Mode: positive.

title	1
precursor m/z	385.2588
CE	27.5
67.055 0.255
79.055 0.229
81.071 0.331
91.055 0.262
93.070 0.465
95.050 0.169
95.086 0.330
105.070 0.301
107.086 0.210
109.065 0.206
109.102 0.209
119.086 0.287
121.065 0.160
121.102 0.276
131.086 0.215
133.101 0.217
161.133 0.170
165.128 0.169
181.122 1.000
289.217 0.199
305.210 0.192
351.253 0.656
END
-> Likely formula C21H36O6 ([M+H]+, ion C21H37O6+).
Annotated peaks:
  67.055 C5H7+
  79.055 C6H7+
  81.071 C6H9+
  91.055 C7H7+
  93.070 C7H9+
  95.050 C6H7O+
  95.086 C7H11+
  105.070 C8H9+
  107.086 C8H11+
  109.065 C7H9O+
  109.102 C8H13+
  119.086 C9H11+
  121.065 C8H9O+
  121.102 C9H13+
  131.086 C10H11+
  133.101 C10H13+
  161.133 C12H17+
  165.128 C11H17O+
  181.122 C11H17O2+
  289.217 C19H29O2+ (loss of C2H8O4)

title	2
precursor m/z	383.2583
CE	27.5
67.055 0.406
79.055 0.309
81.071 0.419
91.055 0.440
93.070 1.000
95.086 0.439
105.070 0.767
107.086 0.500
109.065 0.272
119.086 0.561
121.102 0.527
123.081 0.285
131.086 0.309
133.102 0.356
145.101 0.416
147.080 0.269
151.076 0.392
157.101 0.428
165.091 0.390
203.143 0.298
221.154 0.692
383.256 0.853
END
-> Likely formula C25H34O3 ([M+H]+, ion C25H35O3+). Class: Prenol lipids.
Ranked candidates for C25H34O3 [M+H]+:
  5,6-epoxy-3-hydroxy-5,6-dihydro-12'-apo-beta-caroten-12'-al, CC(C=O)=CC=CC=C(C)C=CC=C(C)C=CC12OC1(C)CC(O)CC2(C)C: 0.25
  CC(C=O)=CC=CC=C(C)C=CC=C(C)C=C=C1C(C)(C)CC(O)CC1(C)O: 0.04
  CC(C=CC=C(C)C=CC1=C(C)C(=O)C(O)CC1(C)C)=CC=CC=C(C)CO (in silico): 0.03
  other: 0.68
Annotated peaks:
  67.055 C5H7+
  79.055 C6H7+
  81.071 C6H9+
  91.055 C7H7+
  93.070 C7H9+
  95.086 C7H11+
  105.070 C8H9+
  107.086 C8H11+
  109.065 C7H9O+
  119.086 C9H11+
  121.102 C9H13+
  123.081 C8H11O+
  131.086 C10H11+
  133.102 C10H13+
  145.101 C11H13+
  147.080 C10H11O+
  151.076 C9H11O2+
  157.101 C12H13+
  165.091 C10H13O2+
  203.143 C14H19O+
  221.154 C14H21O2+
  383.256 C25H35O3+ (precursor)

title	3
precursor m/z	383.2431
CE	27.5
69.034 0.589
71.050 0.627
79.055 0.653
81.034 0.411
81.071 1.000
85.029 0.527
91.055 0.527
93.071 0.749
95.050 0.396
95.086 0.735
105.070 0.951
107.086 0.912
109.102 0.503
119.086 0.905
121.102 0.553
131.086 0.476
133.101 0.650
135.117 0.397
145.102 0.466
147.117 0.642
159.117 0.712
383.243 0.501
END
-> Likely formula C21H34O6 ([M+H]+, ion C21H35O6+).
Annotated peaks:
  69.034 C4H5O+
  71.050 C4H7O+
  79.055 C6H7+
  81.034 C5H5O+
  81.071 C6H9+
  85.029 C4H5O2+
  91.055 C7H7+
  93.071 C7H9+
  95.050 C6H7O+
  95.086 C7H11+
  105.070 C8H9+
  107.086 C8H11+
  109.102 C8H13+
  119.086 C9H11+
  121.102 C9H13+
  131.086 C10H11+
  133.101 C10H13+
  135.117 C10H15+
  145.102 C11H13+
  147.117 C11H15+
  159.117 C12H15+
  383.243 C21H35O6+ (precursor)

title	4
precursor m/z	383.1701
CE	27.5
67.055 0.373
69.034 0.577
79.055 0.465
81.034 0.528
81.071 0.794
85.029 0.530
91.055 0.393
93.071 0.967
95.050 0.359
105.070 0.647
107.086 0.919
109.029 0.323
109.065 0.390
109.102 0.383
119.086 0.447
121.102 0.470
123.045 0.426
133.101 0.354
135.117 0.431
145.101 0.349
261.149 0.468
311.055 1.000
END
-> Ion formula C19H27O8+; adduct and structure open.
Annotated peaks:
  67.055 C5H7+
  69.034 C4H5O+
  79.055 C6H7+
  81.034 C5H5O+
  81.071 C6H9+
  85.029 C4H5O2+
  91.055 C7H7+
  93.071 C7H9+
  95.050 C6H7O+
  105.070 C8H9+
  107.086 C8H11+
  109.029 C6H5O2+
  109.065 C7H9O+
  109.102 C8H13+
  119.086 C9H11+
  121.102 C9H13+
  123.045 C7H7O2+
  133.101 C10H13+
  135.117 C10H15+
  145.101 C11H13+
  261.149 C16H21O3+

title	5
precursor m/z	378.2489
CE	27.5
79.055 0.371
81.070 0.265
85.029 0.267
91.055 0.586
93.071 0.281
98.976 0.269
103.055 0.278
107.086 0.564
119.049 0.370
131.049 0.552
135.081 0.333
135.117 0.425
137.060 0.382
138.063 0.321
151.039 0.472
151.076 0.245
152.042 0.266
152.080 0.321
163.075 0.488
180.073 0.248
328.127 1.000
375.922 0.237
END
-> Small ions: 151.076 C9H11O2+, 137.060 C8H9O2+, 135.117 C10H15+, 135.081 C9H11O+, 107.086 C8H11+, 103.055 C8H7+, 93.071 C7H9+, 91.055 C7H7+, 85.029 C4H5O2+, 81.070 C6H9+.

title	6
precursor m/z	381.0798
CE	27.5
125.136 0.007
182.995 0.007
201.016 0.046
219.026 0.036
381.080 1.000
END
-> Ion formula probably C15H18NaO10+.
Annotated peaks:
  201.016 C9H6NaO4+
  219.026 C9H8NaO5+
  381.080 C15H18NaO10+ (precursor)

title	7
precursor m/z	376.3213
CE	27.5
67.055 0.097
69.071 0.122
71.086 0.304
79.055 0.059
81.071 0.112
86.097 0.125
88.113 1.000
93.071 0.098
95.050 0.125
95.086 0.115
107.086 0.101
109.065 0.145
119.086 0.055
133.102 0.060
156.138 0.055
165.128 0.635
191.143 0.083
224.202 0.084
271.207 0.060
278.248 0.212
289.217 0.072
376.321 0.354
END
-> Likely formula C24H41NO2 ([M+H]+, ion C24H42NO2+).
Annotated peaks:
  67.055 C5H7+
  69.071 C5H9+
  71.086 C5H11+
  79.055 C6H7+
  81.071 C6H9+
  86.097 C5H12N+
  88.113 C5H14N+
  93.071 C7H9+
  95.050 C6H7O+
  95.086 C7H11+
  107.086 C8H11+
  109.065 C7H9O+
  119.086 C9H11+
  133.102 C10H13+
  156.138 C9H18NO+
  165.128 C11H17O+
  191.143 C13H19O+
  224.202 C14H26NO+
  278.248 C18H32NO+ (loss of C6H10O)
  289.217 C19H29O2+ (loss of C5H13N)
  376.321 C24H42NO2+ (precursor)

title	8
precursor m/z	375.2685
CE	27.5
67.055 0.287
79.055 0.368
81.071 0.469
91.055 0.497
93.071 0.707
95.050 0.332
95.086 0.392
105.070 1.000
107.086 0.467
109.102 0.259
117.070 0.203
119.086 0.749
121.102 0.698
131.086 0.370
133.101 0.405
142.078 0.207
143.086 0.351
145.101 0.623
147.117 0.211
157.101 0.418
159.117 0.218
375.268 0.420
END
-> Ion formula probably C27H35O+.
Ranked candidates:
  3-hydroxy-10'-apo-alpha-carotenal, CC(C=CC=O)=CC=CC=C(C)C=CC=C(C)C=CC1C(C)=CC(O)CC1(C)C as [M+H-H2O]+: 0.13
  CC(C=CC=O)=CC=CC=C(C)C=CC=C(C)C=CC1C(C)=CC=CC1(C)C as [M+H]+ (in silico): 0.09
  other: 0.78
Annotated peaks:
  67.055 C5H7+
  79.055 C6H7+
  81.071 C6H9+
  91.055 C7H7+
  93.071 C7H9+
  95.050 C6H7O+
  95.086 C7H11+
  105.070 C8H9+
  107.086 C8H11+
  109.102 C8H13+
  117.070 C9H9+
  119.086 C9H11+
  121.102 C9H13+
  131.086 C10H11+
  133.101 C10H13+
  142.078 C11H10+•
  143.086 C11H11+
  145.101 C11H13+
  147.117 C11H15+
  157.101 C12H13+
  159.117 C12H15+
  375.268 C27H35O+ (precursor)

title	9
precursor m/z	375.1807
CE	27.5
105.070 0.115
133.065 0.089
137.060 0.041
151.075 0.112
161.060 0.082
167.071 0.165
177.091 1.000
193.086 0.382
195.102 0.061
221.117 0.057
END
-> Likely formula C21H26O6 ([M+H]+, ion C21H27O6+).
Ranked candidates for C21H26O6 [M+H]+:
  Hexahydrocurcumin, COc1cc(CCC(=O)CC(O)CCc2ccc(O)c(OC)c2)ccc1O: 0.05
  CC=Cc1cc(OC)c(O)c(C(CO)Cc2cc(OC)c(O)c(OC)c2)c1: 0.04
  COc1cc(C2Oc3c(OC)cc(CCCO)cc3C2C)cc(OC)c1O (in silico): 0.04
  other: 0.87
Annotated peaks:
  105.070 C8H9+
  133.065 C9H9O+
  137.060 C8H9O2+
  151.075 C9H11O2+
  161.060 C10H9O2+
  167.071 C9H11O3+
  177.091 C11H13O2+
  193.086 C11H13O3+
  195.102 C11H15O3+
  221.117 C13H17O3+

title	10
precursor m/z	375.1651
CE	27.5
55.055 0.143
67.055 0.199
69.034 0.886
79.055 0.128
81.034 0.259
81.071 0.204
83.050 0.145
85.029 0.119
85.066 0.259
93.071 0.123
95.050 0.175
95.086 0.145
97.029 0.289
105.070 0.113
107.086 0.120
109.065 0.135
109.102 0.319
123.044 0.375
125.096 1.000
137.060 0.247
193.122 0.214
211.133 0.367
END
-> Likely formula C17H26O9 ([M+H]+, ion C17H27O9+).
Annotated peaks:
  55.055 C4H7+
  67.055 C5H7+
  69.034 C4H5O+
  79.055 C6H7+
  81.034 C5H5O+
  81.071 C6H9+
  83.050 C5H7O+
  85.029 C4H5O2+
  85.066 C5H9O+
  93.071 C7H9+
  95.050 C6H7O+
  95.086 C7H11+
  97.029 C5H5O2+
  105.070 C8H9+
  107.086 C8H11+
  109.065 C7H9O+
  109.102 C8H13+
  123.044 C7H7O2+
  125.096 C8H13O+
  137.060 C8H9O2+
  193.122 C12H17O2+
  211.133 C12H19O3+

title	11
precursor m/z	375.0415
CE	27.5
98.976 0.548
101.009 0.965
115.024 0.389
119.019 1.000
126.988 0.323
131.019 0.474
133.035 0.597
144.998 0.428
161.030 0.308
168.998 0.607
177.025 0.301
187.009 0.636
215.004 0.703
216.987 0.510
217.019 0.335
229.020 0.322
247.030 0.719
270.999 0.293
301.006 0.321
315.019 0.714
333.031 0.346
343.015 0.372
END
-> Mass differences fit CH4O to 343.015, C2H2O to 333.031.

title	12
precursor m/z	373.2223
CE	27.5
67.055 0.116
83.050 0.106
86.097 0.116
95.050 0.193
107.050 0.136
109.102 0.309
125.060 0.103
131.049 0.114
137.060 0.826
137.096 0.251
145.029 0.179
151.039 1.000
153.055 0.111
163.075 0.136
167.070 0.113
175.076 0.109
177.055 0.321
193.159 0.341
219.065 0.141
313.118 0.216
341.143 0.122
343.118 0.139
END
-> Mass differences fit C6H12O6 to 193.159. Small ions: 153.055 C8H9O3+, 137.096 C9H13O+, 125.060 C7H9O2+, 109.102 C8H13+, 107.050 C7H7O+, 95.050 C6H7O+, 86.097 C5H12N+.

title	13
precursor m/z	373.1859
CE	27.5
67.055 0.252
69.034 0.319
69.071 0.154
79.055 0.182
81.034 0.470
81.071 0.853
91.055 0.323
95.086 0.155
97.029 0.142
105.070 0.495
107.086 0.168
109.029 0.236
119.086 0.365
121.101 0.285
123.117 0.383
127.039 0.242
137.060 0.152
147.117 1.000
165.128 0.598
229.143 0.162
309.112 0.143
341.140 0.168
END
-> Ion formula probably C18H29O8+.
Annotated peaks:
  67.055 C5H7+
  69.034 C4H5O+
  69.071 C5H9+
  79.055 C6H7+
  81.034 C5H5O+
  81.071 C6H9+
  91.055 C7H7+
  95.086 C7H11+
  97.029 C5H5O2+
  105.070 C8H9+
  107.086 C8H11+
  109.029 C6H5O2+
  119.086 C9H11+
  121.101 C9H13+
  123.117 C9H15+
  127.039 C6H7O3+
  137.060 C8H9O2+
  147.117 C11H15+
  165.128 C11H17O+
  229.143 C12H21O4+

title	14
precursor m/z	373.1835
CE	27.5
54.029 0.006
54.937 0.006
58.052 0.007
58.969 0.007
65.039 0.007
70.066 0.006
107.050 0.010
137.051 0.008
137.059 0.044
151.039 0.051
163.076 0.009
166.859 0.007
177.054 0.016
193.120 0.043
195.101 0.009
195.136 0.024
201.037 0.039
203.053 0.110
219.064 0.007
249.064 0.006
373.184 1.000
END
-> Ion formula probably C16H30NaO8+.
Annotated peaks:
  65.039 C5H5+
  107.050 C7H7O+
  137.059 C8H9O2+
  151.039 C8H7O3+
  163.076 C10H11O2+
  177.054 C10H9O3+
  193.120 C10H18NaO2+
  195.101 C11H15O3+
  195.136 C10H20NaO2+
  201.037 C6H10NaO6+
  203.053 C6H12NaO6+
  373.184 C16H30NaO8+ (precursor)

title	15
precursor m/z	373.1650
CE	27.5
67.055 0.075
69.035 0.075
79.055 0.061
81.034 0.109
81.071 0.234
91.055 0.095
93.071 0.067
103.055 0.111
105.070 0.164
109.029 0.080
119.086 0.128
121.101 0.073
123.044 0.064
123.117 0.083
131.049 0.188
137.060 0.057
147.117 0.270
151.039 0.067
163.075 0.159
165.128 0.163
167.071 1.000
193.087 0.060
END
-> Likely formula C21H24O6 ([M+H]+, ion C21H25O6+).
Annotated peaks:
  67.055 C5H7+
  69.035 C4H5O+
  79.055 C6H7+
  81.034 C5H5O+
  81.071 C6H9+
  91.055 C7H7+
  93.071 C7H9+
  103.055 C8H7+
  105.070 C8H9+
  109.029 C6H5O2+
  119.086 C9H11+
  121.101 C9H13+
  123.044 C7H7O2+
  123.117 C9H15+
  131.049 C9H7O+
  137.060 C8H9O2+
  147.117 C11H15+
  151.039 C8H7O3+
  163.075 C10H11O2+
  165.128 C11H17O+
  167.071 C9H11O3+
  193.087 C11H13O3+

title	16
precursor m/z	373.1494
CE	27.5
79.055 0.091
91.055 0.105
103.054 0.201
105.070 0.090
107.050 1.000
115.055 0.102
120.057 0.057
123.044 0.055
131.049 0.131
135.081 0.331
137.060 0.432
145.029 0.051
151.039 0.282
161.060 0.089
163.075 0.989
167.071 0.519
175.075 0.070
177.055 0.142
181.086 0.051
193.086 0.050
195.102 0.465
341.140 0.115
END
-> Likely formula C17H24O9 ([M+H]+, ion C17H25O9+).
Annotated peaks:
  79.055 C6H7+
  91.055 C7H7+
  103.054 C8H7+
  105.070 C8H9+
  107.050 C7H7O+
  115.055 C9H7+
  123.044 C7H7O2+
  131.049 C9H7O+
  135.081 C9H11O+
  137.060 C8H9O2+
  145.029 C9H5O2+
  151.039 C8H7O3+
  161.060 C10H9O2+
  163.075 C10H11O2+
  167.071 C9H11O3+
  175.075 C11H11O2+
  177.055 C10H9O3+
  181.086 C10H13O3+
  193.086 C11H13O3+
  195.102 C11H15O3+

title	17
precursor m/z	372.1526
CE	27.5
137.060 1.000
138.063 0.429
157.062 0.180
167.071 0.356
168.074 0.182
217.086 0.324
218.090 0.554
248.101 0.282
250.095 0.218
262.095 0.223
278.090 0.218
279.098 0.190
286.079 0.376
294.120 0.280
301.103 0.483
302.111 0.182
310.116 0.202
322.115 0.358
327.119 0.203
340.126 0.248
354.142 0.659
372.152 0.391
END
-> Mass differences fit H2O to 354.142, CH4O to 340.126. Small ions: 167.071 C9H11O3+.

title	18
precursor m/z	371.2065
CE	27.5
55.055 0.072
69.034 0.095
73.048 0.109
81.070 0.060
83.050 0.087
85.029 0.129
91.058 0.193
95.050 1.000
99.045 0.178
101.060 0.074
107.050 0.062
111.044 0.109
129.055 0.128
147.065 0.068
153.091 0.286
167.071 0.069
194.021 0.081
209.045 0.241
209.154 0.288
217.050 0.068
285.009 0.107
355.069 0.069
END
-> Ion formula probably C19H31O7+.
Annotated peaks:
  55.055 C4H7+
  69.034 C4H5O+
  81.070 C6H9+
  83.050 C5H7O+
  85.029 C4H5O2+
  95.050 C6H7O+
  99.045 C5H7O2+
  101.060 C5H9O2+
  107.050 C7H7O+
  111.044 C6H7O2+
  129.055 C6H9O3+
  147.065 C6H11O4+
  153.091 C9H13O2+
  167.071 C9H11O3+
  209.154 C13H21O2+

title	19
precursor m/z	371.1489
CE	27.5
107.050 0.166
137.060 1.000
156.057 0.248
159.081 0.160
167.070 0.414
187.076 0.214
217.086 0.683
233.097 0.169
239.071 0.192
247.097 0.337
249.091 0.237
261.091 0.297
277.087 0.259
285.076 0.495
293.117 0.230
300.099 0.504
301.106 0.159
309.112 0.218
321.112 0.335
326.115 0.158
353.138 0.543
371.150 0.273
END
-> [M+H-H2O]+ of C21H24O7; best candidate, uncertain: Medioresil, COc1cc(C2OCC3C(c4cc(OC)c(O)c(OC)c4)OCC23)ccc1O.
Ranked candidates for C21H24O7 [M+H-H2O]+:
  Medioresil, COc1cc(C2OCC3C(c4cc(OC)c(O)c(OC)c4)OCC23)ccc1O: 0.53
  other: 0.47
Annotated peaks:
  107.050 C7H7O+
  137.060 C8H9O2+
  156.057 C11H8O+•
  159.081 C11H11O+
  167.070 C9H11O3+
  187.076 C12H11O2+
  217.086 C13H13O3+
  233.097 C17H13O+
  239.071 C15H11O3+
  247.097 C14H15O4+
  249.091 C17H13O2+
  261.091 C18H13O2+
  277.087 C18H13O3+ (loss of C3H10O3)
  285.076 C16H13O5+ (loss of C5H10O)
  293.117 C19H17O3+ (loss of C2H6O3)
  300.099 C17H16O5+•
  321.112 C20H17O4+ (loss of CH6O2)
  326.115 C19H18O5+•
  353.138 C21H21O5+ (loss of H2O)
  371.150 C21H23O6+ (precursor)

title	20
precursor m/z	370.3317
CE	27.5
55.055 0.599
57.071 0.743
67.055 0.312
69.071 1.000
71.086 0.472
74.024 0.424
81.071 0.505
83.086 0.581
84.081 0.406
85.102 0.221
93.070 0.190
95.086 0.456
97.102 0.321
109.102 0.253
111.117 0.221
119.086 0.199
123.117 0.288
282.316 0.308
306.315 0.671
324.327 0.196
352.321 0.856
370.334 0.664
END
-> Likely formula C22H43NO3 ([M+H]+, ion C22H44NO3+).
Annotated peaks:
  55.055 C4H7+
  57.071 C4H9+
  67.055 C5H7+
  69.071 C5H9+
  71.086 C5H11+
  74.024 C2H4NO2+
  81.071 C6H9+
  83.086 C6H11+
  84.081 C5H10N+
  85.102 C6H13+
  93.070 C7H9+
  95.086 C7H11+
  97.102 C7H13+
  109.102 C8H13+
  111.117 C8H15+
  119.086 C9H11+
  123.117 C9H15+
  282.316 C19H40N+ (loss of C3H4O3)
  324.327 C21H42NO+ (loss of CH2O2)
  352.321 C22H42NO2+ (loss of H2O)
  370.334 C22H44NO3+ (precursor)

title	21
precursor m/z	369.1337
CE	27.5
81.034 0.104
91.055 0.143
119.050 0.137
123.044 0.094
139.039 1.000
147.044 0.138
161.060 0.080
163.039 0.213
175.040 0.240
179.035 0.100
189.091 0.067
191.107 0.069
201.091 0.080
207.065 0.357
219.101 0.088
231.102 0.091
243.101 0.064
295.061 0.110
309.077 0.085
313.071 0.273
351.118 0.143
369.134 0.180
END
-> Likely formula C21H20O6 ([M+H]+, ion C21H21O6+).
Annotated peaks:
  81.034 C5H5O+
  91.055 C7H7+
  119.050 C8H7O+
  123.044 C7H7O2+
  139.039 C7H7O3+
  147.044 C9H7O2+
  161.060 C10H9O2+
  163.039 C9H7O3+
  175.040 C10H7O3+
  179.035 C9H7O4+
  189.091 C12H13O2+
  191.107 C12H15O2+
  201.091 C13H13O2+
  207.065 C11H11O4+
  231.102 C14H15O3+
  295.061 C17H11O5+ (loss of C4H10O)
  309.077 C18H13O5+ (loss of C3H8O)
  313.071 C17H13O6+ (loss of C4H8)
  369.134 C21H21O6+ (precursor)

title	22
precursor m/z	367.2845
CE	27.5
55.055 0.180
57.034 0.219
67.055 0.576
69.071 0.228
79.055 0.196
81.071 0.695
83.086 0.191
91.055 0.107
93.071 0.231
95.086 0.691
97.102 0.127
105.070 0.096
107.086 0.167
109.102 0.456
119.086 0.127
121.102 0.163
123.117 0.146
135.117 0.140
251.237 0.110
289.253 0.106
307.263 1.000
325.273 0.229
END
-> Likely formula C22H38O4 ([M+H]+, ion C22H39O4+).
Annotated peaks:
  55.055 C4H7+
  57.034 C3H5O+
  67.055 C5H7+
  69.071 C5H9+
  79.055 C6H7+
  81.071 C6H9+
  83.086 C6H11+
  91.055 C7H7+
  93.071 C7H9+
  95.086 C7H11+
  97.102 C7H13+
  105.070 C8H9+
  107.086 C8H11+
  109.102 C8H13+
  119.086 C9H11+
  121.102 C9H13+
  123.117 C9H15+
  135.117 C10H15+
  251.237 C17H31O+
  289.253 C20H33O+ (loss of C2H6O3)
  307.263 C20H35O2+ (loss of C2H4O2)

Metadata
Organism listed for the study: Rosa multiflora
Acquired on: Q Exactive
Data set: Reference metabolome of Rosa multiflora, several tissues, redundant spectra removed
